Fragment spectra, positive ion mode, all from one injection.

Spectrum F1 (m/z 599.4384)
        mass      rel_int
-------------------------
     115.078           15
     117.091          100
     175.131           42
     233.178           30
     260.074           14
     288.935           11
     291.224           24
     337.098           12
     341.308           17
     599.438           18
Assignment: Tentatively PPG (10), CC(O)COC(C)COC(C)COC(C)COC(C)COC(C)COC(C)COC(C)COC(C)COC(C)CO (C30H62O11, [M+H]+). Eluted at 292 s.

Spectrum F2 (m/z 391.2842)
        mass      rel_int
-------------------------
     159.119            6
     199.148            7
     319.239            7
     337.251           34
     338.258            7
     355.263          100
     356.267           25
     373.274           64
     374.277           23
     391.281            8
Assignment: Mass differences fit H2O to 373.274, 2 H2O to 355.263, 3 H2O to 337.251. Likely cholic acid, CC(CCC(=O)O)C1CCC2C3C(O)CC4CC(O)CCC4(C)C3CC(O)C12C or a close isomer (C24H40O5, [M+H-H2O]+). Class: Steroids and steroid derivatives. Eluted at 293 s.
Possible structures (probability): cholic acid, CC(CCC(=O)O)C1CCC2C3C(O)CC4CC(O)CCC4(C)C3CC(O)C12C as [M+H-H2O]+ (35%) | CC(CCC(=O)O)C1CCC2C3CCC4CC(O)CCC4(C)C34OC4CC12C as [M+H]+ (4%) | 3beta-Hydroxy-11-oxo-5beta-cholan-24-oic Acid, CC(CCC(=O)O)C1CCC2C3CCC4CC(O)CCC4(C)C3C(=O)CC12C as [M+H]+ (4%) | CC(CCC(=O)O)C1CCC2C3C(O)CC4CC(O)CCC4(C)C3C(O)CC12C as [M+H-H2O]+ (4%) | 3alpha,12alpha,15alpha-Trihydroxy-5beta-cholan-24-oic Acid, CC(CCC(=O)O)C1CC(O)C2C3CCC4CC(O)CCC4(C)C3CC(O)C12C as [M+H-H2O]+ (4%) | none of these (49%)

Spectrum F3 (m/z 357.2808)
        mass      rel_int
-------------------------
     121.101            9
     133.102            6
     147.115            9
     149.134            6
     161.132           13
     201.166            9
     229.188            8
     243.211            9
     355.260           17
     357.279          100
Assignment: Tentative composition C24H37O2+. Eluted at 294 s.

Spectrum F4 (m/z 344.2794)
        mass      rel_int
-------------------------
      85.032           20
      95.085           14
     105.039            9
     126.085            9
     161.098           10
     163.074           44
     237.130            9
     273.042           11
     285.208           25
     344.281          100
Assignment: Mass differences fit C3H9N to 285.208. Tentative composition C19H38NO4+. Eluted at 299 s.

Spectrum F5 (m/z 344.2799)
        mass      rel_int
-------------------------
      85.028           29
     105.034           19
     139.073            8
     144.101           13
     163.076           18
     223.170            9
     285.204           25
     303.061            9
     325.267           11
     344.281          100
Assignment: Tentative composition C19H38NO4+. Eluted at 300 s.

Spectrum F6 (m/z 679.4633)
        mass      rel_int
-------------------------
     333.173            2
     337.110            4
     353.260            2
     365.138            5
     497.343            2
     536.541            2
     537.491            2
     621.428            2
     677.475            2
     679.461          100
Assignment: Tentative composition C33H68NaO12+. Another ion of the same compound would help confirm this. Eluted at 306 s.

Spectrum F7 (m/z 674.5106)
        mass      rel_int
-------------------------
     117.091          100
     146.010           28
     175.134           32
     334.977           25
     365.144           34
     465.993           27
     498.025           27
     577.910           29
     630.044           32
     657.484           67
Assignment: Mass differences fit NH3 to 657.484. Tentative composition C33H72NO12+. A better scan would help confirm this. Eluted at 307 s.

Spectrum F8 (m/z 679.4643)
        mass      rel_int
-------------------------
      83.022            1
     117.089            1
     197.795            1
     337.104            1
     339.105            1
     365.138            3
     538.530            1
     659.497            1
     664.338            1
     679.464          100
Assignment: Tentative composition C33H68NaO12+. Another ion of the same compound would help confirm this. Eluted at 308 s.

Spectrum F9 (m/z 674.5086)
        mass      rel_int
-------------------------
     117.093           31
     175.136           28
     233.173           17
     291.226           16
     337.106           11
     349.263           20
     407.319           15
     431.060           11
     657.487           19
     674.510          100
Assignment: Mass differences fit NH3 to 657.487. Tentative composition C33H72NO12+. A better scan would help confirm this. Eluted at 308 s.

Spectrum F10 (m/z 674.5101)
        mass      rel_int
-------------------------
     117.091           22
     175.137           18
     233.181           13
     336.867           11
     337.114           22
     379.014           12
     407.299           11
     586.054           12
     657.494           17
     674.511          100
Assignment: Tentative composition C33H72NO12+. A better scan would help confirm this. Eluted at 309 s.

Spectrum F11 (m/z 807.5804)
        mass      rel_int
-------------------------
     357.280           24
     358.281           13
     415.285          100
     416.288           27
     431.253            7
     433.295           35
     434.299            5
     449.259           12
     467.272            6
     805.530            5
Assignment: The ion is C48H80NaO8+. A better scan would help confirm this. Eluted at 311 s.

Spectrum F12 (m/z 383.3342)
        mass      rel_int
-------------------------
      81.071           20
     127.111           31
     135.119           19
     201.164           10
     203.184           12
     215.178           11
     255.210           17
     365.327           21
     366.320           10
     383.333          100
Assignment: Mass differences fit H2O to 365.327. Tentative composition C27H43O+. Class: Steroids and steroid derivatives. Eluted at 316 s.

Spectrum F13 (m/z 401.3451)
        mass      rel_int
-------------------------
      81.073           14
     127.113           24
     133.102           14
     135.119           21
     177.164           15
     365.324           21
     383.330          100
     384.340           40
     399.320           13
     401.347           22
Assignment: Mass differences fit 2 H2O to 365.324. Tentative composition C27H45O2+. Eluted at 317 s.
Possible structures (probability): alfacalcidol, C=C1C(=CC=C2CCCC3(C)C2CCC3C(C)CCCC(C)C)CC(O)CC1O as [M+H]+ (30%) | 7alpha,25-dihydroxycholesterol, CC(CCCC(C)(C)O)C1CCC2C3C(O)C=C4CC(O)CCC4(C)C3CCC12C as [M+H-H2O]+ (6%) | 20S-hydroxycholecalciferol, C=C1CCC(O)CC1=CC=C1CCCC2(C)C1CCC2C(C)(O)CCCC(C)C as [M+H]+ (5%) | none of these (59%)

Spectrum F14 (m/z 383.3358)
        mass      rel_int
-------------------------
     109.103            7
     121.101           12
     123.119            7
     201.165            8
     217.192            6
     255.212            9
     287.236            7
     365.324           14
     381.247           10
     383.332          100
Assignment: Mass differences fit H2O to 365.324. The ion is C27H43O+. A better scan would help confirm this. Eluted at 318 s.
Possible structures (probability): 7-dehydrodesmosterol, CC(C)=CCCC(C)C1CCC2C3=CC=C4CC(O)CCC4(C)C3CCC21C as [M+H]+ (14%) | 24-oxocholesterol (LMST01010133), CC(C)C(=O)CCC(C)C1CCC2C3CC=C4CC(O)CCC4(C)C3CCC12C as [M+H-H2O]+ (5%) | C=C(C)CC=CC(C)C1CCC2C3CC=C4CC(O)CCC4(C)C3CCC12C as [M+H]+ (4%) | CC(C)C(=O)CCC(C)C1CCC2C3CC=C4C=CCCC4(C)C3CCC12C as [M+H]+ (3%) | none of these (74%)

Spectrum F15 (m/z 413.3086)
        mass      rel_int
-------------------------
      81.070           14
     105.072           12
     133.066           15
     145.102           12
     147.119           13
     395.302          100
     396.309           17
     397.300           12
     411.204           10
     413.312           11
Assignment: Mass differences fit H2O to 395.302. The ion is C27H41O3+. A better scan would help confirm this. Eluted at 320 s.

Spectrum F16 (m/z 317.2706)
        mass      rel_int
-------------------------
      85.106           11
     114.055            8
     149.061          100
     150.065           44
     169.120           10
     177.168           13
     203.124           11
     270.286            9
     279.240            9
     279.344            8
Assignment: Tentative composition C18H37O4+. A better scan would help confirm this. Eluted at 321 s.

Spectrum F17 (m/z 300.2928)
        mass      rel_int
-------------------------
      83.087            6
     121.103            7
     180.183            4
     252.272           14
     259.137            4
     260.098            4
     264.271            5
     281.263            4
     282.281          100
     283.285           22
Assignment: Tentative composition C18H38NO2+. Eluted at 323 s.

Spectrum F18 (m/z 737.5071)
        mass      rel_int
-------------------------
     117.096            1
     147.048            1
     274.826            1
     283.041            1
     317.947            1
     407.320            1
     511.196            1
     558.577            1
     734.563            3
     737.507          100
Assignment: The ion is C36H74NaO13+. Another ion of the same compound would help confirm this. Eluted at 324 s.

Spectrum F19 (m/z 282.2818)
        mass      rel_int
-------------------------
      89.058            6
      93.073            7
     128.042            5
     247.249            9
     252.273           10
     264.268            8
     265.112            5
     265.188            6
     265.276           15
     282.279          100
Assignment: Mass differences fit CH2O to 252.273. Tentative composition C18H36NO+. Eluted at 324 s.

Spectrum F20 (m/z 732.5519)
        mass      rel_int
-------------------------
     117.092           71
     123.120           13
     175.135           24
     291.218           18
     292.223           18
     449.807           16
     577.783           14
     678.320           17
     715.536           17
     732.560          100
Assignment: Tentative composition C36H78NO13+. A better scan would help confirm this. Eluted at 325 s.

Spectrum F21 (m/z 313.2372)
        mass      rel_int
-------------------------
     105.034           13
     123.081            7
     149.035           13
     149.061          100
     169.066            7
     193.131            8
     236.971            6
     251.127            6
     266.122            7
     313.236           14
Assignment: Tentative composition C18H33O4+. A better scan would help confirm this. Eluted at 326 s.

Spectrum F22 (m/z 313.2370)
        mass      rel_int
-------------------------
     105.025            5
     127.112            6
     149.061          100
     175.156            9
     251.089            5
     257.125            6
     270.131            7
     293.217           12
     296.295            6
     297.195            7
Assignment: Tentative composition C18H33O4+. A better scan would help confirm this. Eluted at 327 s.

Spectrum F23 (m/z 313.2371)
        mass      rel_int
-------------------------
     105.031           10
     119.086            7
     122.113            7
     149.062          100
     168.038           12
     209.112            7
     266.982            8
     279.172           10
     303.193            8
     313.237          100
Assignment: Tentative composition C18H33O4+. A better scan would help confirm this. Eluted at 329 s.

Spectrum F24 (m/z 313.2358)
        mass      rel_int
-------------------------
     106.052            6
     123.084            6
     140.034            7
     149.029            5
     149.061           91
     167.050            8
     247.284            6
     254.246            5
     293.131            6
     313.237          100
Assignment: Tentative composition C18H33O4+. A better scan would help confirm this. Eluted at 330 s.

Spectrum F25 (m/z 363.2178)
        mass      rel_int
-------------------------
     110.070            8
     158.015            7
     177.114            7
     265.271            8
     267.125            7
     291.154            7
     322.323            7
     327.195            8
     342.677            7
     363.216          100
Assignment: Mass differences fit 2 H2O to 327.195. Tentative composition C19H32NaO5+. Another ion of the same compound would help confirm this. Eluted at 333 s.

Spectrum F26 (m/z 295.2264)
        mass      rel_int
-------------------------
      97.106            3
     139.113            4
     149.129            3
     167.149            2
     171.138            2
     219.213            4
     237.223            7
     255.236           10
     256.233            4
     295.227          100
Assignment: Tentative composition C18H31O3+. A better scan would help confirm this. Eluted at 340 s.

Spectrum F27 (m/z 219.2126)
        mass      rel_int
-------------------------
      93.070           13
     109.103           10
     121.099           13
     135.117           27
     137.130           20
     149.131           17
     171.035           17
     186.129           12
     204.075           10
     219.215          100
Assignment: Tentative composition C16H27+. Eluted at 340 s.

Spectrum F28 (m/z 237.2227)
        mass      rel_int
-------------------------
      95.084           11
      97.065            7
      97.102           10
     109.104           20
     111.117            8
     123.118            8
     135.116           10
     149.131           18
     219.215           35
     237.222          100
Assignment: Mass differences fit H2O to 219.215. The ion is C16H29O+. Eluted at 340 s.

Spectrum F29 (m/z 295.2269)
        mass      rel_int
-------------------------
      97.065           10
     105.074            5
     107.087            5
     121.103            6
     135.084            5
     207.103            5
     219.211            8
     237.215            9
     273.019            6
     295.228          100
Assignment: Tentative composition C18H31O3+. Eluted at 340 s.

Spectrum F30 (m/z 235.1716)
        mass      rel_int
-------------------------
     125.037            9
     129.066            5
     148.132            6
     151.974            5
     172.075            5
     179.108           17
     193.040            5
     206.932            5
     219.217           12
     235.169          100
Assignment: Mass differences fit C4H8 to 179.108. Tentative composition C15H23O2+. A better scan would help confirm this. Eluted at 343 s.

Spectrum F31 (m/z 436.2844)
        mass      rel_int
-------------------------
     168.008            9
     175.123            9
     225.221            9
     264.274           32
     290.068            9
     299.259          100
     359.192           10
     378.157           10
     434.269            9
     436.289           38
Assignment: Tentative composition C21H43NO6P+. Another ion of the same compound would help confirm this. Eluted at 344 s.

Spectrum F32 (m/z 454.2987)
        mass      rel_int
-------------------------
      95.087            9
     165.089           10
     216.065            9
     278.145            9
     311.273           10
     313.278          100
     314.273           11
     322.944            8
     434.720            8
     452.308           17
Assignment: Mass differences fit C2H8NO4P to 313.278. Tentatively the lipid LPE 16:0 (C21H44NO7P, [M+H]+). A better scan would help confirm this. Eluted at 345 s.

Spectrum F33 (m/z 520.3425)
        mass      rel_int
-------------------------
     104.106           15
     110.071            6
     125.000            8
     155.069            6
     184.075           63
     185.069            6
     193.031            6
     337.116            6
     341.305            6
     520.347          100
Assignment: Tentatively the lipid LPC 18:2 (C26H50NO7P, [M+H]+). Eluted at 351 s.

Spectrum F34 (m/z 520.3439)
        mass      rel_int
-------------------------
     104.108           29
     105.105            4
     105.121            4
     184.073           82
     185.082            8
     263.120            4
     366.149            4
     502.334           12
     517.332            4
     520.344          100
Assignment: Mass differences fit H2O to 502.334. Tentatively the lipid LPC 18:2 (C26H50NO7P, [M+H]+). Eluted at 352 s.

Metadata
Organism: Homo sapiens
Mass spectrometer: impact
Run details: material: feces; extract: ethanol-water (9:1); clinical group: healthy; method: C18 reverse phase, ESI positive, Maxis Impact HD; time: day 6
Data set: Malawi Legume Study
